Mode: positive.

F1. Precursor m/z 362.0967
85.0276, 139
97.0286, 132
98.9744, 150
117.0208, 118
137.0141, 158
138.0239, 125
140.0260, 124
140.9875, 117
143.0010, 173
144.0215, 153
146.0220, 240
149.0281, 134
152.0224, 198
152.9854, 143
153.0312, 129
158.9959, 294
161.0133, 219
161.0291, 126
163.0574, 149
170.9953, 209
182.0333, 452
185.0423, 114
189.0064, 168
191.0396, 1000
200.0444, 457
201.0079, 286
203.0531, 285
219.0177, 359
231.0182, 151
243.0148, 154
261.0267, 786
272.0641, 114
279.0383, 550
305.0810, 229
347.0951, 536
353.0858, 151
Neutral losses: C6H10O5 to 200.0444, C6H12O6 to 182.0333. Retention time: 0.6 min.

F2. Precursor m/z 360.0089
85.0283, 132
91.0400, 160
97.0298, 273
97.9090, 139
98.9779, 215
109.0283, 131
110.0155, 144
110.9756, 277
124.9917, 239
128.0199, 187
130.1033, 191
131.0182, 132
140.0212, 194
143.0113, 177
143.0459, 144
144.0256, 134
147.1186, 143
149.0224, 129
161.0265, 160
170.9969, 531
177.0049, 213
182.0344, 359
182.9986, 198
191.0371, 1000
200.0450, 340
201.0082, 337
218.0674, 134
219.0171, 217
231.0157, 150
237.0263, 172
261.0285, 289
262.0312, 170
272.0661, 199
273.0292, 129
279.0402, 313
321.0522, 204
Neutral losses: H3PO4 to 262.0312. Small ions: 97.0298 C5H5O2+, 85.0283 C4H5O2+. Retention time: 0.7 min.

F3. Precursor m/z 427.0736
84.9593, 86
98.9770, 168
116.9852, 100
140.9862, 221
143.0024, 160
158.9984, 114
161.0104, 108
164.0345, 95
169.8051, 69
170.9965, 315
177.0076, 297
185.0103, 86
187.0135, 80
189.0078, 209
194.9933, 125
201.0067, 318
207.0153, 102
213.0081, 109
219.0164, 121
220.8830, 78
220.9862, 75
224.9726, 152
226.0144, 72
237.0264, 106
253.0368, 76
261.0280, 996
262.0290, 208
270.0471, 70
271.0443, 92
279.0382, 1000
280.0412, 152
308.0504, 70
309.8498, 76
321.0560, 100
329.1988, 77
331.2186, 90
Tentative formulas, best first: C16H19N4O6S2+ (100% of fragment height). Retention time: 0.7 min.

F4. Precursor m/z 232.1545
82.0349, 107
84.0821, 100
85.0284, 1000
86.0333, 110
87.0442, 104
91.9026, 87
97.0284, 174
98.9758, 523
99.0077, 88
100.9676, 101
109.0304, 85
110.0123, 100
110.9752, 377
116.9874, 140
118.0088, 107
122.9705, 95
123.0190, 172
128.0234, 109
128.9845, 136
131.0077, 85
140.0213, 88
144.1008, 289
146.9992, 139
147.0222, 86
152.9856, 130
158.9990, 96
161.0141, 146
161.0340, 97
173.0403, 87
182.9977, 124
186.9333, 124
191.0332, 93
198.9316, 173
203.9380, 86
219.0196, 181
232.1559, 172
Best ion formula, uncertain: C11H22NO4+. Much of the strong signal is not assigned to this ion. Retention time: 0.7 min.

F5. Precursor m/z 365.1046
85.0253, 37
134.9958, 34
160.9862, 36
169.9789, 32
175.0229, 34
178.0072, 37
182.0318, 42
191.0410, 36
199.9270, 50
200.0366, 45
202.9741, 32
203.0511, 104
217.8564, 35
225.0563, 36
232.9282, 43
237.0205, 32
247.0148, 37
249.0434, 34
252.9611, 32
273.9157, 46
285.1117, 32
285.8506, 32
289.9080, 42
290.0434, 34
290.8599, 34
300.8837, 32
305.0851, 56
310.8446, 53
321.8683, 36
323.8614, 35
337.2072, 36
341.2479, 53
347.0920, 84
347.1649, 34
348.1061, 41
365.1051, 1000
Best ion formula, uncertain: C12H22NaO11+. Retention time: 1.1 min.

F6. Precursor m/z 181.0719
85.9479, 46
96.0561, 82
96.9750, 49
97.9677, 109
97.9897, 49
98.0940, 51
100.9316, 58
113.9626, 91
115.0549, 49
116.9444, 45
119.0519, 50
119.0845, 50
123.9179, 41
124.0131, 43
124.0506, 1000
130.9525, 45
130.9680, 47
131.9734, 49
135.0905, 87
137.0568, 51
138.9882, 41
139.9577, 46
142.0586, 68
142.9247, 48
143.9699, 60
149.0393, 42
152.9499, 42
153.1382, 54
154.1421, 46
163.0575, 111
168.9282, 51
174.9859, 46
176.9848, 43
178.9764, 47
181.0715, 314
Tentatively Theophylline, Cn1c(=O)c2[nH]cnc2n(C)c1=O (C7H8N4O2, [M+H]+). Retention time: 1.2 min.
Assigned peaks: m/z 96.0561 C4H6N3+ (loss of C3H3NO2); m/z 124.0131 C4H2N3O2+ (loss of C3H7N); m/z 124.0506 C5H6N3O+ (loss of C2H3NO); m/z 181.0715 C7H9N4O2+ precursor
Chance of each structure for C7H8N4O2 [M+H]+: Theophylline, Cn1c(=O)c2[nH]cnc2n(C)c1=O (0.58); 1,9-dimethyl-7H-purine-6,8-dione, Cn1cnc2c([nH]c(=O)n2C)c1=O (0.19); Cn1c2ncnc-2c(O)n(C)c1=O (0.08); none of these (0.15)

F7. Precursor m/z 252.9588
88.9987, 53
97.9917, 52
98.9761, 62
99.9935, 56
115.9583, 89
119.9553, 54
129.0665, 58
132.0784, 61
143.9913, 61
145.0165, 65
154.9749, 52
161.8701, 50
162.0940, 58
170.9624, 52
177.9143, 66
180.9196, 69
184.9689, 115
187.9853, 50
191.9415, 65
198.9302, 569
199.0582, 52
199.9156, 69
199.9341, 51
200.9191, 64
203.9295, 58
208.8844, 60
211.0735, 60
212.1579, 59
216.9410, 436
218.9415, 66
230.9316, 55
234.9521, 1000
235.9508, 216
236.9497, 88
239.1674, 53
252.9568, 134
Reads as inorganic or metal-containing ion. A better scan would help confirm this. Retention time: 1.2 min.

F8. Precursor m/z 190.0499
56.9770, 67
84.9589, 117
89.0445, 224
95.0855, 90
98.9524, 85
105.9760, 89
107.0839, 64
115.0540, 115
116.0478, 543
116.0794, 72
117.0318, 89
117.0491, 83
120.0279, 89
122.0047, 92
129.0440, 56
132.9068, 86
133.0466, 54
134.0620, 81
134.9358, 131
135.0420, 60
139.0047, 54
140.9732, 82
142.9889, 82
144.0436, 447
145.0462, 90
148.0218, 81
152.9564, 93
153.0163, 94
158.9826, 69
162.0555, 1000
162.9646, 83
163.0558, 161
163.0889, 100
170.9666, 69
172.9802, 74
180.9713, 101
Ion C10H8NO3+, likely [M+H]+ of C10H7NO3; structure open. Retention time: 1.7 min.
Assigned peaks: m/z 115.0540 C9H7+ (loss of CHNO3); m/z 116.0478 C8H6N+ (loss of C2H2O3); m/z 117.0318 C8H5O+ (loss of C2H3NO2); m/z 144.0436 C9H6NO+ (loss of CH2O2); m/z 162.0555 C9H8NO2+ (loss of CO)

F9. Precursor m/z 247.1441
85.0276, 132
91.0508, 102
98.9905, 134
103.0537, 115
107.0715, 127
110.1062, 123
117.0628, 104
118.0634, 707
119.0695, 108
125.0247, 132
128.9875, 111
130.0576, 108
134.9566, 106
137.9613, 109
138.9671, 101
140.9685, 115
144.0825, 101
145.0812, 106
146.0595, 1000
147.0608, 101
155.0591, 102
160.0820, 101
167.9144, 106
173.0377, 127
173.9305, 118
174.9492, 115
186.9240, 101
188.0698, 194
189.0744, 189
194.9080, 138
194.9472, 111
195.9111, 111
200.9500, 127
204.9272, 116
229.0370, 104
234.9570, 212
Best ion formula, uncertain: C14H19N2O2+. Much of the strong signal is not assigned to this ion. Retention time: 1.7 min.

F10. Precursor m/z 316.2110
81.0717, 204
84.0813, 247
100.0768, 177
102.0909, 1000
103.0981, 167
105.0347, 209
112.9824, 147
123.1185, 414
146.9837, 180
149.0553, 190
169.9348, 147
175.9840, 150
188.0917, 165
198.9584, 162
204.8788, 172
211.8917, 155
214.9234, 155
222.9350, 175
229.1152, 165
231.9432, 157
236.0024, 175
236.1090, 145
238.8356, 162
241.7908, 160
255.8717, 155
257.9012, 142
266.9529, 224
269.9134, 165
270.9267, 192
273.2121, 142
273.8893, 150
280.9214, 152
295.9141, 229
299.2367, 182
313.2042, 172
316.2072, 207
Small ions: 103.0981 C3H11N4+, 100.0768 C5H10NO+, 84.0813 C5H10N+. Often a marker: 84.0813 (lysine or pipecolate immonium); isomers are possible. Retention time: 2.5 min.

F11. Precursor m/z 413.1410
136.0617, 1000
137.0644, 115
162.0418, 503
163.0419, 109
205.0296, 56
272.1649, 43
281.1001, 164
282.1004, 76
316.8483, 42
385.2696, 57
[M+H]+ of C15H20N6O8, probably N6-Threonylcarbamoyladenosine, CC(O)C(NC(=O)Nc1ncnc2c1ncn2C1OC(CO)C(O)C1O)C(=O)O. Class: Purine nucleosides. Retention time: 2.5 min.
Assigned peaks: m/z 162.0418 C6H4N5O+; m/z 281.1001 C10H13N6O4+ (*n1cnc2c(NC(=O)NC(C(=O)O)C(C)O)ncnc21); m/z 282.1004 C14H12N5O2+
Chance of each structure for C15H20N6O8 [M+H]+: N6-Threonylcarbamoyladenosine, CC(O)C(NC(=O)Nc1ncnc2c1ncn2C1OC(CO)C(O)C1O)C(=O)O (0.74); none of these (0.26)

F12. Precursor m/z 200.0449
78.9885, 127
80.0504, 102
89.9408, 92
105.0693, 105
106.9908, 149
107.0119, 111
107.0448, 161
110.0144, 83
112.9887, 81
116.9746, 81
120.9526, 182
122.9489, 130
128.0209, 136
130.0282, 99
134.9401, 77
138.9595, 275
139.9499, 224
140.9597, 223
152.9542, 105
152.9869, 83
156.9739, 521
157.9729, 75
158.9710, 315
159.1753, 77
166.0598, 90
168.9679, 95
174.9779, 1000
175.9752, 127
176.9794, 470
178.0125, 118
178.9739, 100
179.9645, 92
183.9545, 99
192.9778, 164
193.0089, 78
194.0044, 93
Small ions: 80.0504 C5H6N+. Retention time: 2.7 min.

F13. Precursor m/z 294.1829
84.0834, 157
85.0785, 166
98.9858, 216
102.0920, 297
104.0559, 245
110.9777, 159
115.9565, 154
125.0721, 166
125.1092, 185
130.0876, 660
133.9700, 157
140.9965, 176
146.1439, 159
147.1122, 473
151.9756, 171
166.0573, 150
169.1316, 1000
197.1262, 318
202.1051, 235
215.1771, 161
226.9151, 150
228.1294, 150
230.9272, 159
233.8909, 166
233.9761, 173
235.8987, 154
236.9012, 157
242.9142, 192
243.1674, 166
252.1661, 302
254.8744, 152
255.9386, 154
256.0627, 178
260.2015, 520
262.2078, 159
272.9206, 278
Small ions: 130.0876 C6H12NO2+, 125.0721 C6H9N2O+. Retention time: 2.8 min.

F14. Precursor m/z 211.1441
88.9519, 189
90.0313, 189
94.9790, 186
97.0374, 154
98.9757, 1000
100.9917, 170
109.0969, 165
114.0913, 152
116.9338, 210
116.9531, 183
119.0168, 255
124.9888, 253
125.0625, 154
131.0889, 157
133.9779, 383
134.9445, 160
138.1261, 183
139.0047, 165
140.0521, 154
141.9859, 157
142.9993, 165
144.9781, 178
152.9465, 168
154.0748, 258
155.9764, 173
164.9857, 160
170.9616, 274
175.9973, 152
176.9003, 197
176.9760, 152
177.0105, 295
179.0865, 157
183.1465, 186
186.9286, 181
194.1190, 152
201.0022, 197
Best ion formula, uncertain: C11H19N2O2+. Much of the strong signal is not assigned to this ion. Retention time: 2.9 min.

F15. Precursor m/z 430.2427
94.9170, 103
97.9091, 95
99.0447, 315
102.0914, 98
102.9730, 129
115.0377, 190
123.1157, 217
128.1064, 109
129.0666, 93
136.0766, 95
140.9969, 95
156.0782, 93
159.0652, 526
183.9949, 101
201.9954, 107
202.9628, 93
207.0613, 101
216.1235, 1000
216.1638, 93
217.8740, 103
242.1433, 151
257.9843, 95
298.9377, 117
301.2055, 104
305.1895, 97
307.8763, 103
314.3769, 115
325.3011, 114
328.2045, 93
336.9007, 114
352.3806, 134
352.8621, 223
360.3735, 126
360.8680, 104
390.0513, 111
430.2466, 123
[M+H]+ of C21H35NO8, probably COC(=O)CCC(=O)OCCN1C(C)(C)CC(OC(=O)CCC(=O)OC)CC1(C)C. A better scan would help confirm this. Retention time: 3.5 min.
Assigned peaks: m/z 99.0447 C5H7O2+; m/z 102.0914 C5H12NO+; m/z 115.0377 C5H7O3+ (*C(=O)CCC(=O)OC); m/z 123.1157 C9H15+; m/z 128.1064 C7H14NO+; m/z 136.0766 C8H10NO+; m/z 159.0652 C7H11O4+ (*CCOC(=O)CCC(=O)OC); m/z 216.1235 C10H18NO4+; m/z 430.2466 C21H36NO8+ precursor
Chance of each structure for C21H35NO8 [M+H]+: COC(=O)CCC(=O)OCCN1C(C)(C)CC(OC(=O)CCC(=O)OC)CC1(C)C (0.73); none of these (0.27)

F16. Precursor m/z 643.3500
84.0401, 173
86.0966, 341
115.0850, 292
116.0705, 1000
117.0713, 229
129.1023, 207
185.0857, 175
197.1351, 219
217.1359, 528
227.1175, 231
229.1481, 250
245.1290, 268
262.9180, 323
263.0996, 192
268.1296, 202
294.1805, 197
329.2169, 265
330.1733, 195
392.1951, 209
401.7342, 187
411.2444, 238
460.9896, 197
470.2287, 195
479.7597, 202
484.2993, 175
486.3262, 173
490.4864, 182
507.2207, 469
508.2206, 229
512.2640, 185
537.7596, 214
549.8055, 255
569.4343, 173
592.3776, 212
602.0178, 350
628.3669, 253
Small ions: 116.0705 C5H10NO2+, 115.0850 C5H11N2O+, 86.0966 C5H12N+. Often a marker: 86.0966 (leucine or isoleucine immonium); isomers are possible. Retention time: 4.4 min.

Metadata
Organism: Homo sapiens
MS platform: maXis
Preparation in this study: Breast milk extracted with different solvents; C18 reversed-phase UHPLC, Bruker maXis Impact, positive mode LC-MS/MS.
Study design: Human breast milk was extracted with different solvents to compare extraction efficiency for untargeted metabolomics. Runs include blanks, dilution tests and solvent screen samples.
Dilution factor: 1
Method: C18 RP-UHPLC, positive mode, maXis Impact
Material: breast milk
Title: Breast Milk metabolomics - Solvent Screen
Repository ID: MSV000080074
